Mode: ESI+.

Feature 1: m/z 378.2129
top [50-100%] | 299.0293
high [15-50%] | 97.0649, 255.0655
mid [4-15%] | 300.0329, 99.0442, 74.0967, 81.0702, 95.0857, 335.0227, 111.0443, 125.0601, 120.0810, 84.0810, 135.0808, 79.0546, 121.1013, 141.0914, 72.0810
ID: Ion C17H32NO8+, likely [M+NH4]+ of C17H28O8; structure open. Some main peaks are unassigned, so the spectrum may be mixed. Eluted at 3.0 min.

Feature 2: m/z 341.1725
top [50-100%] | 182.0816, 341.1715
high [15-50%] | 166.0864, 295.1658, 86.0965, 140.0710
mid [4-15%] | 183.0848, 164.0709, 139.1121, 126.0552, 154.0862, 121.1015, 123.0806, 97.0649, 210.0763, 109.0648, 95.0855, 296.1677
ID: Tentative composition C16H25N2O6+. A better scan would help confirm this. Estimated probability 0.76. Eluted at 3.3 min.
Fragment ions: 341.1715 = C16H25N2O6+ (precursor); 295.1658 = C15H23N2O4+ loss of CH2O2; 210.0763 = C10H12NO4+; 182.0816 = C9H12NO3+; 166.0864 = C9H12NO2+; 164.0709 = C9H10NO2+; 154.0862 = C8H12NO2+; 140.0710 = C7H10NO2+; 139.1121 = C9H15O+; 126.0552 = C6H8NO2+; 123.0806 = C8H11O+; 121.1015 = C9H13+; 109.0648 = C7H9O+; 97.0649 = C6H9O+; 95.0855 = C7H11+; 86.0965 = C5H12N+

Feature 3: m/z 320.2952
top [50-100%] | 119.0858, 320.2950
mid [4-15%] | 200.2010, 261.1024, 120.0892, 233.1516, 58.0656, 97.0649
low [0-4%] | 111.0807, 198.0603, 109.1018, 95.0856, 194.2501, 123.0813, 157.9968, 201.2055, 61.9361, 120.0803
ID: Ion C21H38NO+, likely [M]+ of C21H38NO; structure open. Estimated probability 0.77. Eluted at 3.7 min.
Possible structures for C21H38NO [M]+ (probability): CCc1ccc(C[N+](C)(C)CCCCCCCCCCO)cc1 (in silico) (0.13); none of these (0.87)
Fragment ions: 320.2950 = C21H38NO+ (precursor); 200.2010 = C12H26NO+; 119.0858 = C9H11+; 97.0649 = C6H9O+; 58.0656 = C3H8N+

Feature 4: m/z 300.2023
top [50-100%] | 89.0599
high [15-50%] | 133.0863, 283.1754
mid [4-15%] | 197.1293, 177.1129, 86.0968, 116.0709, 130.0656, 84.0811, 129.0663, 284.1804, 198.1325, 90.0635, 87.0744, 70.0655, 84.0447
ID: Likely Hexaethylene glycol, OCCOCCOCCOCCOCCOCCO (C12H26O7, [M+NH4]+). Estimated probability 0.83. Eluted at 1.9 min.
Possible structures for C12H26O7 [M+NH4]+ (probability): Hexaethylene glycol, OCCOCCOCCOCCOCCOCCO (0.83); none of these (0.17)
Fragment ions: 283.1754 = C12H27O7+ loss of NH3; 133.0863 = C6H13O3+ from *CCOCCOCCO; 89.0599 = C4H9O2+ from *CCOCCO

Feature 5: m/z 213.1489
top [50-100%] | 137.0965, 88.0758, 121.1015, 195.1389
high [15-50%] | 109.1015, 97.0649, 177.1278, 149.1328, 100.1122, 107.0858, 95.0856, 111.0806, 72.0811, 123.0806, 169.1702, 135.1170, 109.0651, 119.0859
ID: Precursor loses H2O to 195.1389, 2 H2O to 177.1278, CH2O2 + H2O to 149.1328. Low-mass fragments fit 149.1328 C11H17+, 137.0965 C9H13O+, 135.1170 C10H15+, 123.0806 C8H11O+, 121.1015 C9H13+, 111.0806 C7H11O+, 109.1015 C8H13+, 109.0651 C7H9O+, 107.0858 C8H11+, 97.0649 C6H9O+, 95.0856 C7H11+. No confident formula. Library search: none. Eluted at 3.6 min.

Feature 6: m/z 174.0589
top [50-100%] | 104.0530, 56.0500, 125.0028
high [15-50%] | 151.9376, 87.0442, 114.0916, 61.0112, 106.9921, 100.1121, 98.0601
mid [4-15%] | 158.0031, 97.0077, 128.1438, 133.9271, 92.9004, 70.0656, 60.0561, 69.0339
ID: [M+H-H2O]+ of C7H13NO3S; a weak lead is N-acetyl-dl-methionine, CSCCC(NC(C)=O)C(=O)O or something close to it. Estimated probability 0.52. Eluted at 1.1 min.
Possible structures for C7H13NO3S [M+H-H2O]+ (probability): N-acetyl-dl-methionine, CSCCC(NC(C)=O)C(=O)O (0.43); none of these (0.57)
Fragment ions: 114.0916 = C6H12NO+ loss of COS; 104.0530 = C4H10NS+ loss of C3H2O2; 98.0601 = C5H8NO+ loss of C2H4OS; 87.0442 = C4H7O2+ loss of C3H5NS; 70.0656 = C4H8N+; 69.0339 = C4H5O+; 61.0112 = C2H5S+; 56.0500 = C3H6N+

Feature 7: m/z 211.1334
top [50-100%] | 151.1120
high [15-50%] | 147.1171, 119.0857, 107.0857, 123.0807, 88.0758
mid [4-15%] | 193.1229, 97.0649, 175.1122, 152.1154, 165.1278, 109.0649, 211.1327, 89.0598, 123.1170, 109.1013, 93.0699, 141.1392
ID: Ion C12H19O3+, likely [M+H]+ of C12H18O3; structure open. Estimated probability 0.83. Eluted at 2.7 min.
Fragment ions: 211.1327 = C12H19O3+ (precursor); 193.1229 = C12H17O2+ loss of H2O; 175.1122 = C12H15O+ loss of 2 H2O; 165.1278 = C11H17O+ loss of CH2O2; 151.1120 = C10H15O+ loss of C2H4O2; 147.1171 = C11H15+ loss of CH2O2 + H2O; 123.1170 = C9H15+ loss of C3H4O3; 123.0807 = C8H11O+ loss of C4H8O2; 119.0857 = C9H11+ loss of C3H8O3; 109.1013 = C8H13+; 109.0649 = C7H9O+; 107.0857 = C8H11+; 97.0649 = C6H9O+; 93.0699 = C7H9+

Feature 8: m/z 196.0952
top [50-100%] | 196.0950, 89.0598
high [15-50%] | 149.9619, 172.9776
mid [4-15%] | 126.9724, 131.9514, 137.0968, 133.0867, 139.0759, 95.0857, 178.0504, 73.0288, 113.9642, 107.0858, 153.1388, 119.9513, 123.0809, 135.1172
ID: Ion formula C8H15NNaO3+; adduct and structure open. Another ion of the same compound would help confirm this. Eluted at 2.4 min.

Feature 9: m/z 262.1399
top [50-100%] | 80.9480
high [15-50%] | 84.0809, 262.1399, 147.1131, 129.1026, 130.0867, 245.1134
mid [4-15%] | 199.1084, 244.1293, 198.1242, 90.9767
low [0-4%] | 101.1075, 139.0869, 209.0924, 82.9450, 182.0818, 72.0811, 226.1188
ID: Ion C10H20N3O5+, likely [M+H]+ of C10H19N3O5; structure open. Estimated probability 0.98. Eluted at 0.2 min.
Fragment ions: 262.1399 = C10H20N3O5+ (precursor); 245.1134 = C10H17N2O5+ loss of NH3; 244.1293 = C10H18N3O4+ loss of H2O; 199.1084 = C9H15N2O3+ loss of CH5NO2; 198.1242 = C9H16N3O2+ loss of CH2O2 + H2O; 147.1131 = C6H15N2O2+; 130.0867 = C6H12NO2+; 129.1026 = C6H13N2O+; 84.0809 = C5H10N+

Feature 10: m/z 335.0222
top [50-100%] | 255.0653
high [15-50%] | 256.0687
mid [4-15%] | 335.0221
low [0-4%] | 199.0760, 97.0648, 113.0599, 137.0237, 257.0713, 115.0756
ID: Ion C15H11O7S+, likely [M+H]+ of C15H10O7S; structure open. Estimated probability 0.83. Eluted at 3.0 min.
Fragment ions: 335.0221 = C15H11O7S+ (precursor); 255.0653 = C15H11O4+ loss of SO3

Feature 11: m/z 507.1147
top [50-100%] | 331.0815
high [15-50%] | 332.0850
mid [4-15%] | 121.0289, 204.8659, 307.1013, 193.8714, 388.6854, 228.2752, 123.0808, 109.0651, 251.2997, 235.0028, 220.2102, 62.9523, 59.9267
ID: Tentative composition C23H23O13+. Estimated probability 0.82. Eluted at 3.1 min.
Possible structures for C23H22O13 [M+H]+ (probability): 7-GlcA tricin, COc1cc(-c2cc(=O)c3c(O)cc(OC4OC(C(=O)O)C(O)C(O)C4O)cc3o2)cc(OC)c1O (0.16); none of these (0.84)
Fragment ions: 331.0815 = C17H15O7+; 123.0808 = C8H11O+; 121.0289 = C7H5O2+; 109.0651 = C7H9O+

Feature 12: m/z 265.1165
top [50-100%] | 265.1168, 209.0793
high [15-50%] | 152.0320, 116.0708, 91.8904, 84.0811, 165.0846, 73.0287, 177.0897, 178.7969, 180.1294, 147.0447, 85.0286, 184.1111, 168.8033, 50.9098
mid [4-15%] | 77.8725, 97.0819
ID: Ion C11H18N2NaO4+, likely [M+Na]+ of C11H18N2O4; structure open. Another ion of the same compound would help confirm this. Estimated probability 0.73. Eluted at 2.2 min.
Fragment ions: 265.1168 = C11H18N2NaO4+ (precursor); 209.0793 = C9H14NaO4+ loss of C2H4N2; 177.0897 = C9H14NaO2+ loss of C2H4N2O2; 152.0320 = C5H7NNaO3+; 147.0447 = C9H7O2+; 116.0708 = C5H10NO2+; 85.0286 = C4H5O2+; 84.0811 = C5H10N+; 73.0287 = C3H5O2+

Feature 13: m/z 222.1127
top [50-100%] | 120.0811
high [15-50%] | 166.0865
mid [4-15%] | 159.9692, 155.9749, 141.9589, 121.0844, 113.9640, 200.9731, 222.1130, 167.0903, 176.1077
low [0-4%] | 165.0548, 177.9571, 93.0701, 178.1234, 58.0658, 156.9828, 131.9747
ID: Tentatively 3-phenyl-2-(propanoylamino)propanoic acid, CCC(=O)NC(Cc1ccccc1)C(=O)O (C12H15NO3, [M+H]+). Estimated probability 0.68. Eluted at 3.0 min.
Possible structures for C12H15NO3 [M+H]+ (probability): 3-phenyl-2-(propanoylamino)propanoic acid, CCC(=O)NC(Cc1ccccc1)C(=O)O (0.68); none of these (0.32)
Fragment ions: 222.1130 = C12H16NO3+ (precursor); 176.1077 = C11H14NO+ loss of CH2O2; 166.0865 = C9H12NO2+ loss of C3H4O; 120.0811 = C8H10N+

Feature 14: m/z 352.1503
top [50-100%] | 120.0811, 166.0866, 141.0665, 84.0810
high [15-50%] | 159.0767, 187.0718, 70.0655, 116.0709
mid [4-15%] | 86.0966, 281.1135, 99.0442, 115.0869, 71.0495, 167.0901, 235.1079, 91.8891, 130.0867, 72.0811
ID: [M+H]+ of C16H21N3O6; a weak lead is Ala-Asp-Phe, CC(N)C(=O)NC(CC(=O)O)C(=O)NC(Cc1ccccc1)C(=O)O or something close to it. Estimated probability 0.63. Eluted at 2.0 min.
Possible structures for C16H21N3O6 [M+H]+ (probability): Ala-Asp-Phe, CC(N)C(=O)NC(CC(=O)O)C(=O)NC(Cc1ccccc1)C(=O)O (0.63); none of these (0.37)
Fragment ions: 281.1135 = C13H17N2O5+ loss of C3H5NO; 235.1079 = C12H15N2O3+; 187.0718 = C7H11N2O4+; 166.0866 = C9H12NO2+; 159.0767 = C6H11N2O3+; 141.0665 = C6H9N2O2+; 130.0867 = C6H12NO2+; 120.0811 = C8H10N+; 116.0709 = C5H10NO2+; 115.0869 = C5H11N2O+; 99.0442 = C5H7O2+; 86.0966 = C5H12N+; 84.0810 = C5H10N+; 72.0811 = C4H10N+; 71.0495 = C4H7O+; 70.0655 = C4H8N+

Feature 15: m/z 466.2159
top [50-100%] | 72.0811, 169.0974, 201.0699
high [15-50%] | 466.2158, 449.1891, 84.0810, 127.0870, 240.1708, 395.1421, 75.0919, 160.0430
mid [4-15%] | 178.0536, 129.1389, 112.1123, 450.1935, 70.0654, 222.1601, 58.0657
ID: Precursor loses NH3 to 449.1891. Candidate ion formulas, none certain: C26H32N3O3S+ 0.75; C20H33N3NaO8+ 0.17. Under C26H32N3O3S+: fragment formulas: 449.1891 C26H29N2O3S+, 395.1421 C22H23N2O3S+, 240.1708 C12H22N3O2+, 222.1601 C12H20N3O+, 178.0536 C6H12NO3S+, 169.0974 C8H13N2O2+, 160.0430 C6H10NO2S+, 129.1389 C7H17N2+, 127.0870 C6H11N2O+, 112.1123 C7H14N+, 84.0810 C5H10N+, 75.0919 C3H11N2+, 72.0811 C4H10N+, 70.0654 C4H8N+, 58.0657 C3H8N+. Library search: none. Eluted at 0.4 min.

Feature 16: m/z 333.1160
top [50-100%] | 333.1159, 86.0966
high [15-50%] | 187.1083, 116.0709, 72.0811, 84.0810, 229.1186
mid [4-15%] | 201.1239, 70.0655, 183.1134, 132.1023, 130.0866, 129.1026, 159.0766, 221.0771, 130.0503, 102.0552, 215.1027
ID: Low-mass fragments fit 159.0766 C6H11N2O3+, 132.1023 C6H14NO2+, 130.0866 C6H12NO2+, 130.0503 C5H8NO3+, 129.1026 C6H13N2O+, 116.0709 C5H10NO2+, 102.0552 C4H8NO2+, 86.0966 C5H12N+, 84.0810 C5H10N+, 72.0811 C4H10N+, 70.0655 C4H8N+. Possible markers: 86.0966 (leucine or isoleucine immonium), 84.0810 (lysine or pipecolate immonium), 70.0655 (proline immonium). Candidate ion formulas, none certain: C10H17N6O7+ 0.30. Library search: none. Eluted at 0.4 min.

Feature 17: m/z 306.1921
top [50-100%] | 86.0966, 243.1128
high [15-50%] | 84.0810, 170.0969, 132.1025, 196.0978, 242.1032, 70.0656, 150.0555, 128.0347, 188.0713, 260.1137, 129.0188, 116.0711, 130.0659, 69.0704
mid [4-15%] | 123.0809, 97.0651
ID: Tentative composition C14H28NO6+. A better scan would help confirm this. Estimated probability 0.77. Eluted at 2.2 min.
Fragment ions: 150.0555 = C8H8NO2+; 129.0188 = C5H5O4+; 123.0809 = C8H11O+; 97.0651 = C6H9O+; 69.0704 = C5H9+

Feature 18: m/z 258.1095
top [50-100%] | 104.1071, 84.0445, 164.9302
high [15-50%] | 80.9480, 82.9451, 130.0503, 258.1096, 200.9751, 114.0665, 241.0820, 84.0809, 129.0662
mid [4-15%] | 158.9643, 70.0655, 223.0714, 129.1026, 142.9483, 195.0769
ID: Tentative composition C8H21NO6P+. Eluted at 0.3 min.

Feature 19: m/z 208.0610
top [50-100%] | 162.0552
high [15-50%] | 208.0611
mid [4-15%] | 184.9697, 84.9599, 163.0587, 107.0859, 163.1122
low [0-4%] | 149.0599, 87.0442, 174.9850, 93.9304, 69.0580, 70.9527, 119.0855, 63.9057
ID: Ion C10H10NO4+, likely [M+H]+ of C10H9NO4; structure open. Estimated probability 0.89. Eluted at 1.9 min.
Fragment ions: 208.0611 = C10H10NO4+ (precursor); 162.0552 = C9H8NO2+ loss of CH2O2

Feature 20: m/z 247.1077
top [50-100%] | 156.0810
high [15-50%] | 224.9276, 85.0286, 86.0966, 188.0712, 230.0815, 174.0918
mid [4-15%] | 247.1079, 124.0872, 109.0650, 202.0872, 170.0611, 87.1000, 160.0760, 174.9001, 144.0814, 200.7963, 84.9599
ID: Ion C13H15N2O3+, likely [M+H]+ of C13H14N2O3; structure open. Estimated probability 0.86. Eluted at 1.7 min.
Possible structures for C13H14N2O3 [M+H]+ (probability): O=C(O)C1Cc2c([nH]c3ccccc23)C(CO)N1 (0.27); N-Acetyltryptophan, CC(=O)NC(Cc1c[nH]c2ccccc12)C(=O)O (0.04); none of these (0.69)
Fragment ions: 247.1079 = C13H15N2O3+ (precursor); 230.0815 = C13H12NO3+ loss of NH3; 202.0872 = C12H12NO2+ loss of CH3NO; 188.0712 = C11H10NO2+ loss of C2H5NO; 174.0918 = C11H12NO+ loss of C2H3NO2; 170.0611 = C11H8NO+ loss of C2H7NO2; 160.0760 = C10H10NO+ loss of C3H5NO2; 156.0810 = C11H10N+ loss of C2H5NO3; 144.0814 = C10H10N+; 109.0650 = C7H9O+; 85.0286 = C4H5O2+

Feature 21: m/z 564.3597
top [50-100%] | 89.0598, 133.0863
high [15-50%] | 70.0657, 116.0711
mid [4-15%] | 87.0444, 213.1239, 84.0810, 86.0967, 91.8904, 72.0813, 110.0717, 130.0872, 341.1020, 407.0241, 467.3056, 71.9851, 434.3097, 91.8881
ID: Likely dodecaethylene glycol, OCCOCCOCCOCCOCCOCCOCCOCCOCCOCCOCCOCCO (C24H50O13, [M+NH4]+). Estimated probability 0.83. Eluted at 2.7 min.
Possible structures for C24H50O13 [M+NH4]+ (probability): dodecaethylene glycol, OCCOCCOCCOCCOCCOCCOCCOCCOCCOCCOCCOCCO (0.83); none of these (0.17)
Fragment ions: 434.3097 = C22H44NO7+; 133.0863 = C6H13O3+ from *CCOCCOCCO; 89.0598 = C4H9O2+ from *CCOCCO; 87.0444 = C4H7O2+

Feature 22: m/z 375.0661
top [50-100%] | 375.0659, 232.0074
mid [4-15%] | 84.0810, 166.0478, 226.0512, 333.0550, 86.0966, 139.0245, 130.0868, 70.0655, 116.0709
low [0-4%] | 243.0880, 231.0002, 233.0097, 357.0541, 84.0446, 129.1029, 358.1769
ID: Tentative composition C12H20N2NaO6S2+. Another ion of the same compound would help confirm this. Estimated probability 0.74. Eluted at 2.4 min.
Fragment ions: 375.0659 = C12H20N2NaO6S2+ (precursor); 357.0541 = C12H18N2NaO5S2+ loss of H2O; 333.0550 = C10H18N2NaO5S2+ loss of C2H2O; 232.0074 = C6H11NNaO3S2+; 231.0002 = C5H11O6S2+; 226.0512 = C8H13NNaO3S+; 166.0478 = C6H9NNaO3+; 130.0868 = C6H12NO2+; 116.0709 = C5H10NO2+; 86.0966 = C5H12N+; 84.0810 = C5H10N+; 84.0446 = C4H6NO+; 70.0655 = C4H8N+

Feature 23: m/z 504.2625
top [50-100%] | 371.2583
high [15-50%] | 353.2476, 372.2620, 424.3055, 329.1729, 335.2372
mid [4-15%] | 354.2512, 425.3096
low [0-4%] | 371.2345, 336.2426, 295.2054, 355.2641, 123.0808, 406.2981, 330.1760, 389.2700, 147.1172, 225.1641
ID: Tentative composition C24H42NO8S+. A better scan would help confirm this. Eluted at 3.8 min.

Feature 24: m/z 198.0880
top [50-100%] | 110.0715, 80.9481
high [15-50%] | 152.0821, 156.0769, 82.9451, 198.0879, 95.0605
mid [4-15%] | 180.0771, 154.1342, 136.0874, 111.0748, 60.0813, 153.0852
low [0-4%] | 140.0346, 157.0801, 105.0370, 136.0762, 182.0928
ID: [M+H]+ of C8H11N3O3; a weak lead is N-Acetylhistidine, CC(=O)NC(Cc1cnc[nH]1)C(=O)O or something close to it. Likely class: Carboxylic acids and derivatives. Estimated probability 0.63. Eluted at 0.3 min.
Possible structures for C8H11N3O3 [M+H]+ (probability): N-Acetylhistidine, CC(=O)NC(Cc1cnc[nH]1)C(=O)O (0.26); none of these (0.74)
Fragment ions: 198.0879 = C8H12N3O3+ (precursor); 180.0771 = C8H10N3O2+ loss of H2O; 156.0769 = C6H10N3O2+ loss of C2H2O; 152.0821 = C7H10N3O+ loss of CH2O2; 136.0874 = C7H10N3+ loss of CH2O3; 110.0715 = C5H8N3+ loss of C3H4O3; 95.0605 = C5H7N2+

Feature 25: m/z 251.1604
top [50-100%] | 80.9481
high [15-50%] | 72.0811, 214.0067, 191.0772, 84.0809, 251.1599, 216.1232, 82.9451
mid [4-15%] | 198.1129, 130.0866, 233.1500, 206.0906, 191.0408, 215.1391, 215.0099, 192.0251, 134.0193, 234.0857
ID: Ion C10H23N2O5+, likely [M+H]+ of C10H22N2O5; structure open. Eluted at 0.2 min.

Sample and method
Species: Mus musculus
Instrument: Q Exactive
Study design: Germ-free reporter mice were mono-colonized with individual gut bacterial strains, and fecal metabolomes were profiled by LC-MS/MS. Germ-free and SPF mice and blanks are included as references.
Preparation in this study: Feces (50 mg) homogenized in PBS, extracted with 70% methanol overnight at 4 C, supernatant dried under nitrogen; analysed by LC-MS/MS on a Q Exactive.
Material: feces
Treatment: mono-colonized with Bacteroides ovatus
Title: Mono-Colonized GF Reporter Mice
Accession: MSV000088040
